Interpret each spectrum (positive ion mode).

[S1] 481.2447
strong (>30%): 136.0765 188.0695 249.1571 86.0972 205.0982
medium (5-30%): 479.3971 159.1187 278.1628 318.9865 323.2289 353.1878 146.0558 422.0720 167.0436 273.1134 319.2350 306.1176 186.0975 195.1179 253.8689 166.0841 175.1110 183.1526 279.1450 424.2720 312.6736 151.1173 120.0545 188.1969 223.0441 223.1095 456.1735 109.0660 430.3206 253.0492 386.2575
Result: Precursor loses C8H13NO5 to 278.1628. Low-mass fragments fit 136.0765 C8H10NO+, 86.0972 C5H12N+. Retention time: 240 s.

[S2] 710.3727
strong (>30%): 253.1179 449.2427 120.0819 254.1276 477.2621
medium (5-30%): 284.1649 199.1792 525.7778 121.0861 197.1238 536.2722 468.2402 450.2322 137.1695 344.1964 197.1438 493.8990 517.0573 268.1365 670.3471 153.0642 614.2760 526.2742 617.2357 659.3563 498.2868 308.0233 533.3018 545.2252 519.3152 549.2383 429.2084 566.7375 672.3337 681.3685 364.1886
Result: Low-mass fragments fit 121.0861 C5H13O3+. Retention time: 251 s.

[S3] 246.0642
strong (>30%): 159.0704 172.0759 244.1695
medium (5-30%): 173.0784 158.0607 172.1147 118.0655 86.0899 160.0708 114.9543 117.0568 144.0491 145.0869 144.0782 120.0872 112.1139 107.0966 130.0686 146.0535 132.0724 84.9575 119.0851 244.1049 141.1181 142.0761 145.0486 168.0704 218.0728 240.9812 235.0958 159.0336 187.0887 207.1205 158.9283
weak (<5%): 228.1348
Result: Ion formula C13H9N3NaO+; adduct and structure open. Another ion of the same compound would help confirm this. Some main peaks are unassigned, so the spectrum may be mixed. Retention time: 265 s.

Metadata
Sample origin: Pseudomonas aeruginosa
MS platform: maXis
Study design: Pseudomonas aeruginosa strains were grown as cultures with or without bicarbonate, and the agar medium was sampled at positions through its depth and width (3D sectioning) for metabolomics. The design compares several strains (PAO1, PA14, and two cystic fibrosis isolates) with and without bicarbonate, along with medium controls.
Treatment: no bicarbonate (control)
Strain: PACF09
Data set: Bicarbonate and Pseudomonas 3D
